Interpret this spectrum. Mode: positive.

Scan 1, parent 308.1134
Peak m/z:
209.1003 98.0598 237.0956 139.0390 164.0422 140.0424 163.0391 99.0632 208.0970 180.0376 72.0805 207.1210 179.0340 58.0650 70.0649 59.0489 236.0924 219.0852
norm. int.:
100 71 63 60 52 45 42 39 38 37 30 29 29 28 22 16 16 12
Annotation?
The ion is C15H18NO6+. This scan alone may not settle the call. Much of the strong signal is not assigned to this ion. tR 315 s.

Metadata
Organism: Piper
Instrument: Orbitrap ID-X
Preparation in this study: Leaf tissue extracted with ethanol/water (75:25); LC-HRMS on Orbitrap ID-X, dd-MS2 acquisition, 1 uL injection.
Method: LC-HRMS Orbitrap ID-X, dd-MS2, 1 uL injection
Extract: ethanol/water 75:25
Material: leaf
Dataset: Piper Plants LC-HRMS Screening
Tags: Piper, Plants, DDA Acquisition, Alkaloids
